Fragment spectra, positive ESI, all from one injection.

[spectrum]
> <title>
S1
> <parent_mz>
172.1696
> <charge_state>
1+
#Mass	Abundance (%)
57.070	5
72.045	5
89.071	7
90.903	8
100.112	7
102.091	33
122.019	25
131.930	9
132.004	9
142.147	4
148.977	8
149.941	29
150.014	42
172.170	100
C10H22NO+; most likely C10H21NO as [M+H]+. No structure assigned. tR 3.2 min.

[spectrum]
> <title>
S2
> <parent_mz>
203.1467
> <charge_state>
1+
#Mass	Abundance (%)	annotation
55.055	8	C4H7+ (loss of C7H16OS)
57.070	9	C4H9+ (loss of C7H14OS)
62.990	17	CH3OS+ (loss of C10H20)
69.070	11	C5H9+ (loss of C6H14OS)
71.086	10	C5H11+ (loss of C6H12OS)
77.006	16	C2H5OS+ (loss of C9H18)
83.086	15	C6H11+ (loss of C5H12OS)
87.026	6	C4H7S+ (loss of C7H16O)
91.021	8	C3H7OS+ (loss of C8H16)
95.086	4	C7H11+ (loss of C4H12OS)
97.101	19	C7H13+ (loss of C4H10OS)
105.037	34	C4H9OS+ (loss of C7H14)
111.117	4	C8H15+ (loss of C3H8OS)
203.146	100	C11H23OS+ precursor
C11H23OS+; most likely C11H22OS as [M+H]+. No structure assigned. (p = 0.74). tR 3.2 min.

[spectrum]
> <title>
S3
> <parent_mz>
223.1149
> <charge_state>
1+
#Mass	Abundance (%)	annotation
113.964	9
149.024	65
149.042	17	C9H9S+ (loss of C4H10O)
159.970	7
163.058	15	C10H11S+ (loss of C3H8O)
172.125	10	C13H16+•
173.133	13	C13H17+ (loss of H2OS)
176.065	12	C11H12S+•
177.074	53	C11H13S+ (loss of C2H6O)
190.081	8	C12H14S+•
191.070	7
205.085	6
205.105	7	C13H17S+ (loss of H2O)
223.115	100	C13H19OS+ precursor
C13H19OS+; most likely C13H18OS as [M+H]+. No structure assigned. This scan alone may not settle the call. (p = 0.72). tR 3.2 min.

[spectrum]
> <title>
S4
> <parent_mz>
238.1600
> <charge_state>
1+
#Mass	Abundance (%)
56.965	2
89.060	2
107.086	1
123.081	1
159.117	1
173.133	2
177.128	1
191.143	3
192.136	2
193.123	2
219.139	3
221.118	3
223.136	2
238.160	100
Fragments with one fitting formula: 159.117 C12H15+, 107.086 C8H11+, 89.060 C4H9O2+. Possible markers: 89.060 (polyethylene glycol unit). tR 2.8 min.

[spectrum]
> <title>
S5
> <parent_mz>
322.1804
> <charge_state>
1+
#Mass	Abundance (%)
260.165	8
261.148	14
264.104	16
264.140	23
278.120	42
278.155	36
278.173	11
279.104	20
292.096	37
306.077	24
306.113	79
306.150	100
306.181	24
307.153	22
C21H24NO2+; most likely C21H23NO2 as [M+H]+. No structure assigned. Much of the strong signal is not assigned to this ion. tR 2.7 min.

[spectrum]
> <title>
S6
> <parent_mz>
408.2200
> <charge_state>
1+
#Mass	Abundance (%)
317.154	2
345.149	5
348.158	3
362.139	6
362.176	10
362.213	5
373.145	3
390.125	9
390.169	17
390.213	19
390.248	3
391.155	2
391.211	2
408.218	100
Neutral losses: CH2O2 to 362.213. tR 3.0 min.

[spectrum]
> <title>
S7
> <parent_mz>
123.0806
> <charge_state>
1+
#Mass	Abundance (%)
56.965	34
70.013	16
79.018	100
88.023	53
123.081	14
C8H11O+; most likely C8H10O as [M+H]+. No structure assigned. tR 2.7 min.

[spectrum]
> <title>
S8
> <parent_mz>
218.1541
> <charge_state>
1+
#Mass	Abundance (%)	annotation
56.965	2
131.085	1	C10H11+ (loss of C4H9NO)
147.117	1	C11H15+ (loss of C3H5NO)
155.070	1
159.081	1	C11H11O+ (loss of C3H9N)
159.117	1	C12H15+ (loss of C2H5NO)
173.133	2	C13H17+ (loss of CH3NO)
176.070	2
189.092	1
191.143	2	C13H19O+ (loss of HCN)
199.112	1
201.092	1
202.081	2
218.154	100	C14H20NO+ precursor
Best ion formula, uncertain: C14H20NO+. (p = 0.87). tR 3.1 min.

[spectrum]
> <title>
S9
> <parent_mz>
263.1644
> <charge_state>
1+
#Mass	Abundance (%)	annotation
123.081	4	C8H11O+ (loss of C8H12O2)
161.096	4	C11H13O+ (loss of C5H10O2)
171.117	3	C13H15+ (loss of C3H8O3)
199.148	9	C15H19+ (loss of CH2O2 + H2O)
203.143	6	C14H19O+ (loss of C2H4O2)
216.139	8
217.123	4	C14H17O2+ (loss of C2H6O)
217.159	15	C15H21O+ (loss of CH2O2)
218.154	17
244.133	15
245.116	6
245.156	12
246.148	10
263.163	100	C16H23O3+ precursor
Composition C16H23O3+; not identified further. (p = 0.99). tR 3.0 min.

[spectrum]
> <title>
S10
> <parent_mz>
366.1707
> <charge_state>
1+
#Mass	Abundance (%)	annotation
123.117	3	C9H15+
159.081	3	C11H11O+
306.112	4	C19H16NO3+ (loss of C3H8O)
306.149	3	C20H20NO2+ (loss of C2H4O2)
320.130	9	C20H18NO3+ (loss of C2H6O)
320.165	12	C21H22NO2+ (loss of CH2O2)
320.202	4
348.087	3
348.123	13
348.160	17	C22H22NO3+ (loss of H2O)
348.197	17
349.163	2
349.199	4
366.169	100	C22H24NO4+ precursor
Best ion formula, uncertain: C22H24NO4+. (p = 0.79). tR 2.9 min.

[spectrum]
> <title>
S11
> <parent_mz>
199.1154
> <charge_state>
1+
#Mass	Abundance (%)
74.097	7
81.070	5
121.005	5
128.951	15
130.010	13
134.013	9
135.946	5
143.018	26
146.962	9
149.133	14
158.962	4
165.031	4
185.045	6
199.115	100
Composition C11H19OS+; not identified further. This scan alone may not settle the call. tR 2.7 min.

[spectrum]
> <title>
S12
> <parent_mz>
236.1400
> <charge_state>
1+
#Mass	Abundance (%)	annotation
96.021	6	C2H7ClNO+ (loss of C9H16O)
123.117	7	C9H15+ (loss of C2H8ClNO2)
136.053	57	C5H11ClNO+ (loss of C6H12O)
142.123	75	C8H16NO+ (loss of C3H7ClO)
143.126	3
180.079	4	C7H15ClNO2+ (loss of C4H8)
189.128	5
191.143	3
217.123	3
219.138	2
236.143	100	C11H23ClNO2+ precursor
Best ion formula, uncertain: C11H23ClNO2+. This scan alone may not settle the call. (p = 0.56). tR 2.9 min.
Possible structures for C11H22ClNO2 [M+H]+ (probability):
  CC1(C)CC(O)CC(C)(C)N1OCCCl (in silico): 0.10
  other: 0.90

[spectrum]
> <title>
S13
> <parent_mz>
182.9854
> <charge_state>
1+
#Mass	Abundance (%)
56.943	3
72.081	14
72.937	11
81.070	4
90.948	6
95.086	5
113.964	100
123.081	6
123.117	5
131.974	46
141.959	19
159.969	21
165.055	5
Reads as inorganic or metal-containing ion. (p = 0.80). tR 2.8 min.

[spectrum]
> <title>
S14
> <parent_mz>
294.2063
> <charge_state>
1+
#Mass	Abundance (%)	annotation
81.070	2	C6H9+
102.092	4	C5H12NO+ (loss of C12H16O2)
123.117	3	C9H15+ (loss of C8H13NO3)
202.108	4
231.138	6	C15H19O2+ (loss of C2H9NO)
248.109	8
248.201	11	C16H26NO+ (loss of CH2O2)
249.150	3	C15H21O3+ (loss of C2H7N)
275.185	2
276.103	12
276.138	3
276.195	15	C17H26NO2+ (loss of H2O)
277.146	6
294.207	100	C17H28NO3+ precursor
C17H28NO3+; most likely C17H27NO3 as [M+H]+. No structure assigned. (p = 0.80). tR 3.0 min.

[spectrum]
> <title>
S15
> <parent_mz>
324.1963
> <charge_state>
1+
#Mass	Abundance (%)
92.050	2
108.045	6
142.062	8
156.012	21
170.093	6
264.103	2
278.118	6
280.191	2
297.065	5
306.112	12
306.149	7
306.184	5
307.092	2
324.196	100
Best ion formula, uncertain: C21H26NO2+. This scan alone may not settle the call. tR 2.9 min.

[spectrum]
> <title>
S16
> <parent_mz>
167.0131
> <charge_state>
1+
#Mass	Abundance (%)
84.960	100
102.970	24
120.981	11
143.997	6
Reads as inorganic or metal-containing ion. (p = 0.80). tR 2.9 min.

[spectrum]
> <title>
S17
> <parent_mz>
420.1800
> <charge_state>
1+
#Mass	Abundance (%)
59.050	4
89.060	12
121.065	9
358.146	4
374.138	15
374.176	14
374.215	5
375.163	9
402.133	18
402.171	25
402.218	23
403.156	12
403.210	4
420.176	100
Neutral losses: H2O to 402.171, CH2O2 to 374.176, C2H6O to 374.138. Fragments with one fitting formula: 121.065 C8H9O+, 89.060 C4H9O2+, 59.050 C3H7O+. Possible markers: 89.060 (polyethylene glycol unit). tR 3.0 min.

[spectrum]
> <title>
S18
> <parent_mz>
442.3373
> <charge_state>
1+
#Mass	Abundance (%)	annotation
57.034	10	C3H5O+
59.050	100	C3H7O+
89.060	5	C4H9O2+ (piece *COC(C)CO)
115.075	5	C6H11O2+
117.091	35	C6H13O2+
133.086	3
175.133	13	C9H19O3+
233.176	5	C12H25O4+
425.308	3
[M+NH4]+ of C21H44O8, probably PPG (7), CC(O)COC(C)COC(C)COC(C)COC(C)COC(C)COC(C)CO. Likely class: Organooxygen compounds. (p = 0.85). tR 3.0 min.
Possible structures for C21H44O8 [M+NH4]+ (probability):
  PPG (7), CC(O)COC(C)COC(C)COC(C)COC(C)COC(C)COC(C)CO: 0.85
  CC(O)COCC(C)OCC(C)OCC(C)OCC(C)OCC(C)OCC(C)O: 0.03
  other: 0.12

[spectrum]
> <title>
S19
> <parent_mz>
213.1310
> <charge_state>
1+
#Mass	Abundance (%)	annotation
67.055	6	C5H7+ (loss of C7H14OS)
69.070	11	C5H9+ (loss of C7H12OS)
77.006	5	C2H5OS+ (loss of C10H16)
81.070	19	C6H9+ (loss of C6H12OS)
83.086	10	C6H11+ (loss of C6H10OS)
93.070	8	C7H9+ (loss of C5H12OS)
95.086	15	C7H11+ (loss of C5H10OS)
107.086	12	C8H11+ (loss of C4H10OS)
121.101	8	C9H13+ (loss of C3H8OS)
131.930	5
149.133	8	C11H17+ (loss of CH4OS)
149.941	9
163.148	21	C12H19+ (loss of H2OS)
213.131	100	C12H21OS+ precursor
Composition C12H21OS+; not identified further. This scan alone may not settle the call. (p = 0.94). tR 3.2 min.

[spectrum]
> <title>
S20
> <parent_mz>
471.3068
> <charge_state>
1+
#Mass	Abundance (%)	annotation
62.060	3
81.070	6	C6H9+
84.081	4	C5H10N+
89.060	4
102.091	100	C5H12NO+
123.117	22	C9H15+
128.107	5	C7H14NO+
184.170	3
471.307	26	C24H43N2O7+ precursor
Best ion formula, uncertain: C24H43N2O7+. (p = 0.80). tR 3.1 min.

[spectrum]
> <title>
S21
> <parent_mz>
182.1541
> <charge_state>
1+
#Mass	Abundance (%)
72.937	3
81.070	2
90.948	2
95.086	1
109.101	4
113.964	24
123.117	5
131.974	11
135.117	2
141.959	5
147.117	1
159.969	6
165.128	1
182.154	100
Composition C11H20NO+; not identified further. Another ion of the same compound would help confirm this. tR 3.0 min.

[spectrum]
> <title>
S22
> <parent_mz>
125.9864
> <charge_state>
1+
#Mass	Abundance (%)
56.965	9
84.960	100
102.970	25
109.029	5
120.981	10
Likely calcium adduct ion: CaC3H4NO2+. (p = 0.65). tR 2.8 min.

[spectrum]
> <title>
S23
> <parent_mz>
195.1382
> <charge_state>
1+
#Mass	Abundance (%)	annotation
58.066	13
93.070	15	C7H9+ (loss of C5H10O2)
107.086	13	C8H11+ (loss of C4H8O2)
109.101	12	C8H13+ (loss of C4H6O2)
111.081	13	C7H11O+ (loss of C5H8O)
113.964	16
119.086	17	C9H11+ (loss of C3H8O2)
121.101	81	C9H13+ (loss of C3H6O2)
135.044	33
135.117	16	C10H15+ (loss of C2H4O2)
137.096	100	C9H13O+ (loss of C3H6O)
149.133	25	C11H17+ (loss of CH2O2)
177.128	28	C12H17O+ (loss of H2O)
195.138	40	C12H19O2+ precursor
Composition C12H19O2+; not identified further. This scan alone may not settle the call. (p = 0.98). tR 2.8 min.

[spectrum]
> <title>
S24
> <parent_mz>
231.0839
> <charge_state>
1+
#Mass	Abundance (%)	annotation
95.086	9	C7H11+ (loss of C7H4OS)
109.065	8	C7H9O+ (loss of C7H6S)
121.065	8	C8H9O+ (loss of C6H6S)
161.133	8
171.117	9	C13H15+ (loss of COS)
175.148	12
185.133	15
198.050	51	C13H10S+•
199.056	11
203.143	32
213.073	95	C14H13S+ (loss of H2O)
213.128	8
214.081	41	C14H14S+•
231.084	100	C14H15OS+ precursor
C14H15OS+; most likely C14H14OS as [M+H]+. No structure assigned. This scan alone may not settle the call. (p = 0.82). tR 3.2 min.

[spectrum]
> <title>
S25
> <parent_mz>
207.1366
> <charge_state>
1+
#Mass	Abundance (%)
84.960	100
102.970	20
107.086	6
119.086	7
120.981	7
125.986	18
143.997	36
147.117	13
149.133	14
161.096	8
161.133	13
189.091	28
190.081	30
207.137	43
Composition C13H19O2+; not identified further. This scan alone may not settle the call. tR 3.0 min.

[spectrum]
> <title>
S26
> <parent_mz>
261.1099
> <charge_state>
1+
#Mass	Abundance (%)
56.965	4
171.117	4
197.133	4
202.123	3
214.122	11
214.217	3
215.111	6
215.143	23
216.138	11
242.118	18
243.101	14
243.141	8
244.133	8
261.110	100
Best ion formula, uncertain: C13H18NaO4+. This scan alone may not settle the call. tR 3.0 min.

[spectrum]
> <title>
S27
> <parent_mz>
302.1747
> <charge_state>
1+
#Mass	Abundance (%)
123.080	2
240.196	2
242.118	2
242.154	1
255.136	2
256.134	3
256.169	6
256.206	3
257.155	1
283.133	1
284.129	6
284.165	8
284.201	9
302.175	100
Composition C16H25NNaO3+; not identified further. Another ion of the same compound would help confirm this. tR 2.9 min.

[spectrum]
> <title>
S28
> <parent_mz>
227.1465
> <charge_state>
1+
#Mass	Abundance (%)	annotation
77.006	3	C2H5OS+ (loss of C11H18)
81.070	7	C6H9+ (loss of C7H14OS)
83.086	3	C6H11+ (loss of C7H12OS)
93.070	3	C7H9+ (loss of C6H14OS)
95.086	15	C7H11+ (loss of C6H12OS)
107.086	3	C8H11+ (loss of C5H12OS)
109.101	6	C8H13+ (loss of C5H10OS)
121.101	5	C9H13+ (loss of C4H10OS)
135.117	3	C10H15+ (loss of C3H8OS)
151.149	3	C11H19+ (loss of C2H4OS)
175.149	4	C13H19+ (loss of H4OS)
177.164	10	C13H21+ (loss of H2OS)
209.153	3
227.146	100	C13H23OS+ precursor
Best ion formula, uncertain: C13H23OS+. (p = 0.63). tR 3.3 min.

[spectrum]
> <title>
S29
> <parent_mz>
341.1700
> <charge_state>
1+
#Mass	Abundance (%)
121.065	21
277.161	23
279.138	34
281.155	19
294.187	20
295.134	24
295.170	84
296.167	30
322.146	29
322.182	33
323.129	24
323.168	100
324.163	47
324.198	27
Fragments with one fitting formula: 121.065 C8H9O+. tR 3.3 min.

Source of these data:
Source given for the study: environmental samples
Instrument: Q Exactive
Study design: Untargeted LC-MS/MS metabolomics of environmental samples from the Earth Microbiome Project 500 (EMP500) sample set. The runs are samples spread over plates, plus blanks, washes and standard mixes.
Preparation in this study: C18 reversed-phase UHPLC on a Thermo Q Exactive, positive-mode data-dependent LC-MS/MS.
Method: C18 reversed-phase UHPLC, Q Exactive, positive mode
Title: EMP 500 Metabolomics
